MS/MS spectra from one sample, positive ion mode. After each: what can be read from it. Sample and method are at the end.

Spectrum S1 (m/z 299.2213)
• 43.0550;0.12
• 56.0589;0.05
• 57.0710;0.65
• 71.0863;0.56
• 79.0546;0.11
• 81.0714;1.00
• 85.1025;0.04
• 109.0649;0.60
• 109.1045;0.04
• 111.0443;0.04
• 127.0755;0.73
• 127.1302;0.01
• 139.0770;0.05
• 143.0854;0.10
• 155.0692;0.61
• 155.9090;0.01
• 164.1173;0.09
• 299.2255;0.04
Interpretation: Ion C17H31O4+, likely [M+H]+ of C17H30O4; structure open. Confidence 0.99. It comes off at 106.3 min.
Peak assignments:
  m/z 299.2255 precursor
  m/z 143.0854 C11H11+ (loss of C6H20O4)
  m/z 127.0755 C7H11O2+ (loss of C10H20O2)
  m/z 109.0649 C7H9O+ (loss of C10H22O3)
  m/z 79.0546 C6H7+
  m/z 71.0863 C5H11+
  m/z 57.0710 C4H9+
  m/z 43.0550 C3H7+
Ranked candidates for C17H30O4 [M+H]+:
  2-(7-methyloctoxycarbonyl)cyclohexane-1-carboxylic acid, CC(C)CCCCCCOC(=O)C1CCCCC1C(=O)O (in silico) 7%
  Mono-isononyl-cyclohexane-1,2-dicarboxylate, CCCCC(C)CCCOC(=O)C1CCCCC1C(=O)O 5%
  other 88%

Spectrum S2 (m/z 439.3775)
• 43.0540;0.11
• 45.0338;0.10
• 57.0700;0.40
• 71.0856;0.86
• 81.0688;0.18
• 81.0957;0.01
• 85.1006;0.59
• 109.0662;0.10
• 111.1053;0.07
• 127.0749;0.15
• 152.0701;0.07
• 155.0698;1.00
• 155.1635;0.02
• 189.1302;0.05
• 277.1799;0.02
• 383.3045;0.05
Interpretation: [M+H]+ of C27H50O4; a weak lead is CC(C)CCCCCCCCOC(=O)C1CCCCC1C(=O)OCCCCCC(C)C or something close to it. Likely class: Fatty Acyls. Confidence 0.53. It comes off at 106.4 min.
Peak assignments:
  m/z 155.0698 C8H11O3+
  m/z 127.0749 C7H11O2+
  m/z 85.1006 C6H13+
  m/z 81.0688 C6H9+
  m/z 71.0856 C5H11+
  m/z 57.0700 C4H9+
  m/z 45.0338 C2H5O+
  m/z 43.0540 C3H7+
Ranked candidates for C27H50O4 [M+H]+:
  CC(C)CCCCCCCOC(=O)C1CCCCC1C(=O)OCCCCCCC(C)C (in silico) 10%
  CC(C)CCCCCCCCOC(=O)C1CCCCC1C(=O)OCCCCCC(C)C 8%
  CC(C)CCCCCCCCCOC(=O)C1CCCCC1C(=O)OCCCCC(C)C 7%
  CC(C)CCCCCCCCCCOC(=O)C1CCCCC1C(=O)OCCCC(C)C 5%
  CCCCCCCOC(=O)C1CCCCC1C(=O)OCCCCCCCCCC(C)C 3%
  other 67%

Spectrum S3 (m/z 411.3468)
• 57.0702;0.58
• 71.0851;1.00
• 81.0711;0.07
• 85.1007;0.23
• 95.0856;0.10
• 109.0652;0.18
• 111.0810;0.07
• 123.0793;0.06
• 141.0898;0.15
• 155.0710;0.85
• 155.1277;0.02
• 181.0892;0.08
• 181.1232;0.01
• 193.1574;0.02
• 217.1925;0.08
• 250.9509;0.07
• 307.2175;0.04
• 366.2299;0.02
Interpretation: Ion C25H47O4+, likely [M+H]+ of C25H46O4; structure open. Likely class: Fatty Acyls. Confidence 0.96. It comes off at 106.5 min.
Peak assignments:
  m/z 155.0710 C8H11O3+
  m/z 111.0810 C7H11O+
  m/z 109.0652 C7H9O+
  m/z 95.0856 C7H11+
  m/z 85.1007 C6H13+
  m/z 81.0711 C6H9+
  m/z 71.0851 C5H11+
  m/z 57.0702 C4H9+
Ranked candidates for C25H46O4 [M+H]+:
  CC(C)CCCCCCOC(=O)C1CCCCC1C(=O)OCCCCCC(C)C 10%
  other 90%

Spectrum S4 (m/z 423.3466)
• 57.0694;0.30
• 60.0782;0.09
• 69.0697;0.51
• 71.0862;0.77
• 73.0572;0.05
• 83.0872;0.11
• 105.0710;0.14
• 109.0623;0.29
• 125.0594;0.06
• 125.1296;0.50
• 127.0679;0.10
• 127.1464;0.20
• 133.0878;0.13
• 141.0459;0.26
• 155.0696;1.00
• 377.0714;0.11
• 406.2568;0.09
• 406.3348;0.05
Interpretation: Ion C26H47O4+, likely [M+H]+ of C26H46O4; structure open. Confidence 0.79. It comes off at 106.6 min.
Peak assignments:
  m/z 155.0696 C8H11O3+
  m/z 125.0594 C7H9O2+
  m/z 105.0710 C8H9+
  m/z 71.0862 C5H11+
  m/z 69.0697 C5H9+
  m/z 57.0694 C4H9+

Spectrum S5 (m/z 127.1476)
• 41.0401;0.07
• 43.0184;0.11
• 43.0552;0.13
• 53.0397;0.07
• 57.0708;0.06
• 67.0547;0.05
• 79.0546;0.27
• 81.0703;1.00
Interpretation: Composition C9H19+; not identified further. Much of the strong signal is not assigned to this ion. It comes off at 106.7 min.

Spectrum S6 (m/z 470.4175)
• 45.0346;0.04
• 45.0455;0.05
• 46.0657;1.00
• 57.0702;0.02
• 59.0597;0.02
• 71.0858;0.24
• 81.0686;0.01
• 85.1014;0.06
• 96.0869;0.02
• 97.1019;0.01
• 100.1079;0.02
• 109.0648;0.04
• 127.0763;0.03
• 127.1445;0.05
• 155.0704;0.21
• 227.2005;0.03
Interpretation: Ranked ion formulas (unconfirmed): C28H56NO4+ (77% of fragment height). Under C28H56NO4+: fragment formulas: 155.0704 C8H11O3+, 109.0648 C7H9O+, 85.1014 C6H13+, 71.0858 C5H11+, 46.0657 C2H8N+. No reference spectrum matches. It comes off at 106.7 min.

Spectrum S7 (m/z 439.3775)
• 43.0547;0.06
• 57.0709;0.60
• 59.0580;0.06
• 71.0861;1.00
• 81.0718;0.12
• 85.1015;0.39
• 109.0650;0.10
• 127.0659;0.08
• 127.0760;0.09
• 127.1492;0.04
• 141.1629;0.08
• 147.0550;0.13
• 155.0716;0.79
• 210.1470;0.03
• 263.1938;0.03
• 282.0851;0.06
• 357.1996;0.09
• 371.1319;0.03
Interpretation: [M+H]+ of C27H50O4; a weak lead is CC(C)CCCCCCCCOC(=O)C1CCCCC1C(=O)OCCCCCC(C)C or something close to it. Likely class: Fatty Acyls. Confidence 0.52. It comes off at 107.0 min.
Peak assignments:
  m/z 141.1629 C10H21+
  m/z 127.0760 C7H11O2+
  m/z 109.0650 C7H9O+
  m/z 85.1015 C6H13+
  m/z 71.0861 C5H11+
  m/z 57.0709 C4H9+
  m/z 43.0547 C3H7+
Ranked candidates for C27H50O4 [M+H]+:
  CC(C)CCCCCCCOC(=O)C1CCCCC1C(=O)OCCCCCCC(C)C (in silico) 10%
  CC(C)CCCCCCCCOC(=O)C1CCCCC1C(=O)OCCCCCC(C)C 8%
  CC(C)CCCCCCCCCOC(=O)C1CCCCC1C(=O)OCCCCC(C)C 7%
  CC(C)CCCCCCCCCCOC(=O)C1CCCCC1C(=O)OCCCC(C)C 5%
  CCCCCCCOC(=O)C1CCCCC1C(=O)OCCCCCCCCCC(C)C 3%
  other 67%

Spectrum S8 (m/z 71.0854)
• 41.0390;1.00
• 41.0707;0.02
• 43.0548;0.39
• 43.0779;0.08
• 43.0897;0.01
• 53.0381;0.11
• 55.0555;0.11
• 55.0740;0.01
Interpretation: Ion formula probably C5H11+. May be an in-source fragment. Confidence 0.81. It comes off at 107.0 min.
Peak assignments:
  m/z 43.0548 C3H7+ (loss of C2H4)
  m/z 41.0390 C3H5+ (loss of C2H6)

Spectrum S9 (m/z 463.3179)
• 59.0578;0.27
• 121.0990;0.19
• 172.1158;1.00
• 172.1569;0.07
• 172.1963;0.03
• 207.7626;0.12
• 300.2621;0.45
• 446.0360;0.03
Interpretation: Composition C26H48KO4+; not identified further. This ion alone may not settle the call. It comes off at 107.0 min.

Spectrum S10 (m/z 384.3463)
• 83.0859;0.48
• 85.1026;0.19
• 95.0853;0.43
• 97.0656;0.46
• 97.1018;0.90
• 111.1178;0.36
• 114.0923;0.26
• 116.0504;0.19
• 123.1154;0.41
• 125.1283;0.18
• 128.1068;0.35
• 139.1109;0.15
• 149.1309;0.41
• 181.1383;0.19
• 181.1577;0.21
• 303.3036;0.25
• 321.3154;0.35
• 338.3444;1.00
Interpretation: Ion C23H46NO3+, likely [M+H]+ of C23H45NO3; structure open. Confidence 0.97. It comes off at 107.1 min.
Peak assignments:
  m/z 321.3154 C22H41O+ (loss of CH5NO2)
  m/z 303.3036 C22H39+ (loss of CH7NO3)
  m/z 181.1577 C12H21O+
  m/z 139.1109 C9H15O+
  m/z 128.1068 C7H14NO+
  m/z 114.0923 C6H12NO+
  m/z 111.1178 C8H15+
  m/z 97.1018 C7H13+
  m/z 97.0656 C6H9O+
  m/z 95.0853 C7H11+
  m/z 83.0859 C6H11+

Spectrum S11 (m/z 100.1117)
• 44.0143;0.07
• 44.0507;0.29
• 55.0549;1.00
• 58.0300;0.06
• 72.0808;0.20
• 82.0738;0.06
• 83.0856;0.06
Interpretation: Ion C6H14N+, likely [M+H]+ of C6H13N; structure open. Confidence 0.89. It comes off at 107.2 min.
Peak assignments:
  m/z 83.0856 C6H11+ (loss of NH3)
  m/z 72.0808 C4H10N+ (loss of C2H4)
  m/z 55.0549 C4H7+ (loss of C2H7N)

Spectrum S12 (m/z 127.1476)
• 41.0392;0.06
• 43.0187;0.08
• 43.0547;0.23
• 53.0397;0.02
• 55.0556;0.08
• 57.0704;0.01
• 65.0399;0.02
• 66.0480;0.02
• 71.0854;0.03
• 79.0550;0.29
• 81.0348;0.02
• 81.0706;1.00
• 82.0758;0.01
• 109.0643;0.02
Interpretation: Composition C9H19+; not identified further. Much of the strong signal is not assigned to this ion. It comes off at 107.3 min.

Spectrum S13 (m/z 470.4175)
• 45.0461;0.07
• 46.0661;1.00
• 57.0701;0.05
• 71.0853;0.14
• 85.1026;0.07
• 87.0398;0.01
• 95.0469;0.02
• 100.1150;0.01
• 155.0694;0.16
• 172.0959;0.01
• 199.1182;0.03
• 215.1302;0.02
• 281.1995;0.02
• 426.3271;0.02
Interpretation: Ranked ion formulas (unconfirmed): C28H56NO4+ (63% of fragment height). Under C28H56NO4+: assigned ions: 155.0694 C8H11O3+, 71.0853 C5H11+, 57.0701 C4H9+, 46.0661 C2H8N+. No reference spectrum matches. It comes off at 107.3 min.

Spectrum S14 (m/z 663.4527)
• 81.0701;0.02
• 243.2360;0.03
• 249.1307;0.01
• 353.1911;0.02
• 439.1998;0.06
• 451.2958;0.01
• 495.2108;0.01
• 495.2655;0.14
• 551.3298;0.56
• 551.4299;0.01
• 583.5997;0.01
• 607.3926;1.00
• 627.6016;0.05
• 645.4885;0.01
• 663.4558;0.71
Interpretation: [M+H]+ of C42H63O4P, probably Tris(2,4-di-tert-butylphenyl)phosphate, CC(C)(C)c1ccc(OP(=O)(Oc2ccc(C(C)(C)C)cc2C(C)(C)C)Oc2ccc(C(C)(C)C)cc2C(C)(C)C)c(C(C)(C)C)c1. Likely class: Organic phosphoric acids and derivatives. Confidence 0.76. It comes off at 107.4 min.
Peak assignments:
  m/z 663.4558 precursor
  m/z 607.3926 C38H56O4P+ (loss of C4H8)
  m/z 551.3298 C34H48O4P+ (loss of C8H16)
  m/z 495.2655 C30H40O4P+ (loss of C12H24)
Ranked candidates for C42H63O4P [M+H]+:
  Tris(2,4-di-tert-butylphenyl)phosphate, CC(C)(C)c1ccc(OP(=O)(Oc2ccc(C(C)(C)C)cc2C(C)(C)C)Oc2ccc(C(C)(C)C)cc2C(C)(C)C)c(C(C)(C)C)c1 76%
  other 24%

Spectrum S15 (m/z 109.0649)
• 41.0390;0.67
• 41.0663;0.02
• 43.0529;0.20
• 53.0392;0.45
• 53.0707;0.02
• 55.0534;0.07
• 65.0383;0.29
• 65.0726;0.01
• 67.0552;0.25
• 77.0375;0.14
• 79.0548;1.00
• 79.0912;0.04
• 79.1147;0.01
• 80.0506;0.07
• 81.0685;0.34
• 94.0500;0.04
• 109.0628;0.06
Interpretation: Ion C7H9O+, likely [M+H]+ of C7H8O; structure open. Confidence 0.80. It comes off at 107.4 min.
Peak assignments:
  m/z 79.0548 C6H7+ (loss of CH2O)
  m/z 67.0552 C5H7+ (loss of C2H2O)
  m/z 65.0383 C5H5+ (loss of C2H4O)
  m/z 55.0534 C4H7+ (loss of C3H2O)
  m/z 53.0392 C4H5+ (loss of C3H4O)
  m/z 41.0390 C3H5+ (loss of C4H4O)

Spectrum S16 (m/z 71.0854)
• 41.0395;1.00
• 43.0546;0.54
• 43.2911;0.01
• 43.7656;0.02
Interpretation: Composition C5H11+; not identified further. May be an in-source fragment. Confidence 1.00. It comes off at 107.6 min.
Peak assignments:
  m/z 43.0546 C3H7+ (loss of C2H4)
  m/z 41.0395 C3H5+ (loss of C2H6)

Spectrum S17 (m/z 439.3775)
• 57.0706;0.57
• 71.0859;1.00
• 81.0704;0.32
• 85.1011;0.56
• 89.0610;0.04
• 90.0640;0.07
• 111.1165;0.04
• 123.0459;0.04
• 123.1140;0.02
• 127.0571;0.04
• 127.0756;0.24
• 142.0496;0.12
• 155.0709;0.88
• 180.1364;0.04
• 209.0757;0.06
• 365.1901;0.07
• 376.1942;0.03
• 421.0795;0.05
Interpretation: [M+H]+ of C27H50O4; a weak lead is CC(C)CCCCCCCCOC(=O)C1CCCCC1C(=O)OCCCCCC(C)C or something close to it. Likely class: Fatty Acyls. Confidence 0.52. It comes off at 107.6 min.
Peak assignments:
  m/z 155.0709 C8H11O3+
  m/z 127.0756 C7H11O2+
  m/z 85.1011 C6H13+
  m/z 81.0704 C6H9+
  m/z 71.0859 C5H11+
  m/z 57.0706 C4H9+
Ranked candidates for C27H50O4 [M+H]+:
  CC(C)CCCCCCCOC(=O)C1CCCCC1C(=O)OCCCCCCC(C)C (in silico) 10%
  CC(C)CCCCCCCCOC(=O)C1CCCCC1C(=O)OCCCCCC(C)C 8%
  CC(C)CCCCCCCCCOC(=O)C1CCCCC1C(=O)OCCCCC(C)C 7%
  CC(C)CCCCCCCCCCOC(=O)C1CCCCC1C(=O)OCCCC(C)C 5%
  CCCCCCCOC(=O)C1CCCCC1C(=O)OCCCCCCCCCC(C)C 3%
  other 67%

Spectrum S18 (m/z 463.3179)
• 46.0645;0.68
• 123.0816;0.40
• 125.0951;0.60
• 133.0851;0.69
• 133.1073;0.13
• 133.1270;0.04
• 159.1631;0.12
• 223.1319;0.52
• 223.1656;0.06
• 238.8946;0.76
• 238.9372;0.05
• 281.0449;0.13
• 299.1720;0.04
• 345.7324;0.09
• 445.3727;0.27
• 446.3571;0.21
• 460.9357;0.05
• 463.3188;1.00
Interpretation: Composition C26H48KO4+; not identified further. This ion alone may not settle the call. It comes off at 107.6 min.

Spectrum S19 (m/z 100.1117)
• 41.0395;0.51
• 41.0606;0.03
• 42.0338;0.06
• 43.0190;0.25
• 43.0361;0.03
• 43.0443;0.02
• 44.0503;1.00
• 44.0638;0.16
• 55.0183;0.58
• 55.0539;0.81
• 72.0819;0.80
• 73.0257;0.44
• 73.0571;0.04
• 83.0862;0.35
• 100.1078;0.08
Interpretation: Ion C6H14N+, likely [M+H]+ of C6H13N; structure open. Confidence 0.84. It comes off at 107.6 min.
Peak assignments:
  m/z 83.0862 C6H11+ (loss of NH3)
  m/z 72.0819 C4H10N+ (loss of C2H4)
  m/z 55.0539 C4H7+ (loss of C2H7N)
  m/z 44.0503 C2H6N+ (loss of C4H8)
  m/z 42.0338 C2H4N+ (loss of C4H10)
  m/z 41.0395 C3H5+ (loss of C3H9N)

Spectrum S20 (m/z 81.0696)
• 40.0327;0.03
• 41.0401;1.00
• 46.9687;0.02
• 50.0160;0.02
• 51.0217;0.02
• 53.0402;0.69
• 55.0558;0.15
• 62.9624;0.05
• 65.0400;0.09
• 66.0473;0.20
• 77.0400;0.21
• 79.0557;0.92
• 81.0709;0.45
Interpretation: Ion formula probably C6H9+. May be an in-source fragment. Much of the strong signal is not assigned to this ion. It comes off at 108.0 min.

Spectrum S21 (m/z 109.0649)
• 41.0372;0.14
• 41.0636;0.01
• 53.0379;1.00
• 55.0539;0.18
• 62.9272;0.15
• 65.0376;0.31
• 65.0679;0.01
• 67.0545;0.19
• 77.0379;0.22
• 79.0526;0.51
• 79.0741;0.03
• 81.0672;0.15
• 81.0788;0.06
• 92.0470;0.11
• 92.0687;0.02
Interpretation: Ion C7H9O+, likely [M+H]+ of C7H8O; structure open. A better scan would help confirm this. Confidence 0.76. It comes off at 108.1 min.
Peak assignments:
  m/z 77.0379 C6H5+ (loss of CH4O)
  m/z 67.0545 C5H7+ (loss of C2H2O)
  m/z 65.0376 C5H5+ (loss of C2H4O)
  m/z 55.0539 C4H7+ (loss of C3H2O)
  m/z 53.0379 C4H5+ (loss of C3H4O)

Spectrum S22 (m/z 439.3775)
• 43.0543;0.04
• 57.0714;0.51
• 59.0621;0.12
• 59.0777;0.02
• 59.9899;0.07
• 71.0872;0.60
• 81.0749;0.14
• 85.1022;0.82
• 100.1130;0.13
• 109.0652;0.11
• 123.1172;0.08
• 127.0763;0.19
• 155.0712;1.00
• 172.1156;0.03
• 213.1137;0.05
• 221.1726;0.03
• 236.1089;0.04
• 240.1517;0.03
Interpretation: [M+H]+ of C27H50O4; a weak lead is CC(C)CCCCCCCCOC(=O)C1CCCCC1C(=O)OCCCCCC(C)C or something close to it. Likely class: Fatty Acyls. Confidence 0.52. It comes off at 108.2 min.
Peak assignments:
  m/z 213.1137 C11H17O4+
  m/z 155.0712 C8H11O3+
  m/z 127.0763 C7H11O2+
  m/z 123.1172 C9H15+
  m/z 109.0652 C7H9O+
  m/z 85.1022 C6H13+
  m/z 43.0543 C3H7+
Ranked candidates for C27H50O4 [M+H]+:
  CC(C)CCCCCCCOC(=O)C1CCCCC1C(=O)OCCCCCCC(C)C (in silico) 10%
  CC(C)CCCCCCCCOC(=O)C1CCCCC1C(=O)OCCCCCC(C)C 8%
  CC(C)CCCCCCCCCOC(=O)C1CCCCC1C(=O)OCCCCC(C)C 7%
  CC(C)CCCCCCCCCCOC(=O)C1CCCCC1C(=O)OCCCC(C)C 5%
  CCCCCCCOC(=O)C1CCCCC1C(=O)OCCCCCCCCCC(C)C 3%
  other 67%

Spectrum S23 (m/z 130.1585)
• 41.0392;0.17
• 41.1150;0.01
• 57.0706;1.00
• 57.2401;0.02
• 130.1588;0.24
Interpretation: Composition C8H20N+; not identified further. Likely class: Organonitrogen compounds. Confidence 1.00. It comes off at 108.3 min.
Peak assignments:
  m/z 130.1588 precursor
  m/z 57.0706 C4H9+ (loss of C4H11N)
  m/z 41.0392 C3H5+ (loss of C5H15N)

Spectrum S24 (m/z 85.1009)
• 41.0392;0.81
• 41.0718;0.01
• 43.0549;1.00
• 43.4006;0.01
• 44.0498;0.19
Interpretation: Composition C6H13+; not identified further. Confidence 1.00. It comes off at 108.3 min.
Peak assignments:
  m/z 43.0549 C3H7+ (loss of C3H6)
  m/z 41.0392 C3H5+ (loss of C3H8)

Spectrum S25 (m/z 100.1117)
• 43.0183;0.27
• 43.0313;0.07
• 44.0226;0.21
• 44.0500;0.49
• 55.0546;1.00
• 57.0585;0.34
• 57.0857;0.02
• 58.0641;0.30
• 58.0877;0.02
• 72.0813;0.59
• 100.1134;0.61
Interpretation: Ion C6H14N+, likely [M+H]+ of C6H13N; structure open. A better scan would help confirm this. Confidence 0.83. It comes off at 108.4 min.
Peak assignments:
  m/z 72.0813 C4H10N+ (loss of C2H4)
  m/z 58.0641 C3H8N+ (loss of C3H6)
  m/z 55.0546 C4H7+ (loss of C2H7N)
  m/z 44.0500 C2H6N+ (loss of C4H8)

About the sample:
Species: Homo sapiens
Acquired on: 6545 Q-TOF LC/MS
Run details: blank or medium control
Study: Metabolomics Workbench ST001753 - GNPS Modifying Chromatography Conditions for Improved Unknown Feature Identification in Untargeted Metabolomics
Keywords: GNPS
Accession: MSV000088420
